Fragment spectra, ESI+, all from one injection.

spec = Spectrum(title="S1", selected_ion_mz=347.0696, precursor_charge="1+", mz_values=[108.0446, 137.0060, 178.0324, 190.0324, 255.0589, 258.0598, 283.0540, 284.0370, 285.0692, 286.0534, 301.0645, 329.0595, 330.0433, 347.0701], intensity_values=[17, 11, 11, 35, 13, 9, 100, 18, 46, 21, 28, 72, 39, 46], assignment=["C6H6NO+", "C7H5OS+", "C9H8NOS+", "C10H8NOS+", "C14H11N2OS+ loss of C2H4O4", "C14H12NO2S+ loss of C2H3NO3", "C15H11N2O2S+ loss of CH2O2 + H2O", "C15H10NO3S+ loss of CH5NO2", "C15H13N2O2S+ loss of CH2O3", "C15H12NO3S+ loss of CH3NO2", "C15H13N2O3S+ loss of CH2O2", "C16H13N2O4S+ loss of H2O", "C16H12NO5S+ loss of NH3", "C16H15N2O5S+ precursor"])
Interpretation: Likely formula C16H14N2O5S ([M+H]+, ion C16H15N2O5S+). It comes off at 401 s.

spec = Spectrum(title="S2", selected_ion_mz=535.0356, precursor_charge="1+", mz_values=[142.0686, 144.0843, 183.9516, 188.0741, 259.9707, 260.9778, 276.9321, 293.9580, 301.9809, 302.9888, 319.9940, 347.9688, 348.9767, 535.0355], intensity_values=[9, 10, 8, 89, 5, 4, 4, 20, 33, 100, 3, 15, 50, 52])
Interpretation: Candidate ion formulas, none certain: C14H19N2O18S+ 0.25. It comes off at 400 s.

spec = Spectrum(title="S3", selected_ion_mz=311.0522, precursor_charge="1+", mz_values=[112.0217, 114.0010, 120.0445, 128.0166, 137.0057, 174.0044, 178.0323, 180.0480, 190.0323, 191.0401, 222.0045, 275.0310, 293.0416, 311.0522], intensity_values=[6, 17, 7, 38, 15, 13, 43, 42, 100, 6, 37, 7, 83, 75], assignment=["C5H6NS+", "C4H4NOS+", "C7H6NO+", "C5H6NOS+", "C7H5OS+", "C6H8NOS2+", "C9H8NOS+", "C9H10NOS+", "C10H8NOS+", "", "C10H8NOS2+ loss of C3H7NO2", "C13H11N2OS2+ loss of 2 H2O", "C13H13N2O2S2+ loss of H2O", "C13H15N2O3S2+ precursor"])
Interpretation: Tentatively O=C(O)C1CSC(C2CSC(c3ccccc3O)=N2)N1 (C13H14N2O3S2, [M+H]+). It comes off at 402 s.
Ranked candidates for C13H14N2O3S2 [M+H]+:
- O=C(O)C1CSC(C2CSC(c3ccccc3O)=N2)N1 (0.69)
- none of these (0.31)

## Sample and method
Species: Escherichia coli
MS platform: Q Exactive
Run details: treatment: domoic acid; method: chelomics with zinc; material: culture extract; strain: Nissle
Project: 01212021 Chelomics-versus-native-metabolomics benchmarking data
